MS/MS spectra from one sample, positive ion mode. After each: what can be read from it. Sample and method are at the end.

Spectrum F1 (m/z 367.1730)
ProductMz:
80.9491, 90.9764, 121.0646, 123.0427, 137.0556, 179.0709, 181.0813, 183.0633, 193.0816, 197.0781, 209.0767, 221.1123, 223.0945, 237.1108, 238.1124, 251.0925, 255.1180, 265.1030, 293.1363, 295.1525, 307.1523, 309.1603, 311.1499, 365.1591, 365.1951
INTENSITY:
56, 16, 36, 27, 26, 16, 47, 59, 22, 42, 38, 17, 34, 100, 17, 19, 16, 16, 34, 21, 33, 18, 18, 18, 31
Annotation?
Ion formula probably C17H28NaO7+. The call may need more than this one scan. RT 11.8 min.

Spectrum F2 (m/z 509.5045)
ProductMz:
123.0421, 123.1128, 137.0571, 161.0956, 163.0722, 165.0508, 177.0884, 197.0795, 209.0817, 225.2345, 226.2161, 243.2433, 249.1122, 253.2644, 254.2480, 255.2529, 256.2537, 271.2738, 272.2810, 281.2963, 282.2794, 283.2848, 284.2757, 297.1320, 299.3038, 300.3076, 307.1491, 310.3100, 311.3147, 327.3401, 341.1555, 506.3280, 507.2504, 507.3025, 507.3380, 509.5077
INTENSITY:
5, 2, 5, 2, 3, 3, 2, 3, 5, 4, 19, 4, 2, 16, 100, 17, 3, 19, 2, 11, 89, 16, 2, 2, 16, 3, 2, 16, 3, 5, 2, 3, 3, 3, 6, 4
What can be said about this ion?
C32H65N2O2+; most likely C32H64N2O2 as [M+H]+. No structure assigned. This scan alone may not settle the call. RT 11.1 min.
Peaks:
  m/z 253.2644 C16H33N2+
  m/z 254.2480 C16H32NO+
  m/z 281.2963 C18H37N2+
  m/z 282.2794 C18H36NO+
  m/z 509.5077 C32H65N2O2+ (precursor)

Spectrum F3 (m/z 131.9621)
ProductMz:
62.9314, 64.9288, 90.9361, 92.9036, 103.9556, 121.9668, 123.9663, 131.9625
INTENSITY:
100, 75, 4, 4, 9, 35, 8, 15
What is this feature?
Reads as inorganic or metal-containing ion. RT 11.6 min.

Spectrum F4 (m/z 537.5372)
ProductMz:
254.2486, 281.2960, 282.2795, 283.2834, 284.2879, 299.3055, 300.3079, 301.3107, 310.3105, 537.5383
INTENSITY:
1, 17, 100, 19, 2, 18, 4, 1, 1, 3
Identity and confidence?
[M+H]+ of C34H68N2O2; a weak lead is N-[2-(hexadecanoylamino)ethyl]hexadecanamide, CCCCCCCCCCCCCCCC(=O)NCCNC(=O)CCCCCCCCCCCCCCC or something close to it. Likely class: Fatty Acyls. RT 11.9 min.
Peaks:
  m/z 281.2960 C18H37N2+
  m/z 282.2795 C18H36NO+
  m/z 537.5383 C34H69N2O2+ (precursor)
Structure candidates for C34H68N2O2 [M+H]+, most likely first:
  N-[2-(hexadecanoylamino)ethyl]hexadecanamide, CCCCCCCCCCCCCCCC(=O)NCCNC(=O)CCCCCCCCCCCCCCC (0.68)
  not listed (0.32)

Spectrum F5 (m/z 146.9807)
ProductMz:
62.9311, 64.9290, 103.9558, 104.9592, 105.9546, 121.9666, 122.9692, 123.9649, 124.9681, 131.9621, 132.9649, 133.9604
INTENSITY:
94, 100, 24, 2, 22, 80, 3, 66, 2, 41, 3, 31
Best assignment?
Reads as inorganic or metal-containing ion. RT 11.5 min.

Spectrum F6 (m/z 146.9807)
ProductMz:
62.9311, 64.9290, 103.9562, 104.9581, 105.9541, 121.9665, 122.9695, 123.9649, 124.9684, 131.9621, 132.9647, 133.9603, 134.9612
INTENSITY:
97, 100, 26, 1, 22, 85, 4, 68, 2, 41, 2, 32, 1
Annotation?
Reads as inorganic or metal-containing ion. RT 12.0 min.

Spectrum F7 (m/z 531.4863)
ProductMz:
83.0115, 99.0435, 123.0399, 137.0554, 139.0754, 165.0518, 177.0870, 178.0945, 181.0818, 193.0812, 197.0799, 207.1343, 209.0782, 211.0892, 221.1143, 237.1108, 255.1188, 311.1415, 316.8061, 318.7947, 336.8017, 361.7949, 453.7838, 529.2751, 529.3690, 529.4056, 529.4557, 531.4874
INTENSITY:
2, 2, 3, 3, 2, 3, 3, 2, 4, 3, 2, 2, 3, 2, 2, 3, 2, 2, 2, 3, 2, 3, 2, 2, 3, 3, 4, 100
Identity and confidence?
Ion formula C32H64N2NaO2+; adduct and structure open. Another ion of the same compound would help confirm this. RT 11.1 min.

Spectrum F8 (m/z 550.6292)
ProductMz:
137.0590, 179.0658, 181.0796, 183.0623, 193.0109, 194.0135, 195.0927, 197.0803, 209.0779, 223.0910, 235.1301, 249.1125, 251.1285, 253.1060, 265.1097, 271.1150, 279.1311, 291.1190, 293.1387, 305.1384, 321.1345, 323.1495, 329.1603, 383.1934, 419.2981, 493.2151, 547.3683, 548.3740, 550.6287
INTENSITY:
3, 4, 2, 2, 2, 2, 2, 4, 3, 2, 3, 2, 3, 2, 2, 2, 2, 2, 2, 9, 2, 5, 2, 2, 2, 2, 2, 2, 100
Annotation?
Ion formula probably C38H80N+. RT 11.3 min.

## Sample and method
Organism: Homo sapiens
Acquired on: maXis
Preparation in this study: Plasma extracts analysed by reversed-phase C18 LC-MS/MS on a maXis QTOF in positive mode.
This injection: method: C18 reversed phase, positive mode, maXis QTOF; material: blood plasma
Project: ONR - Human-Plasma - QTOF
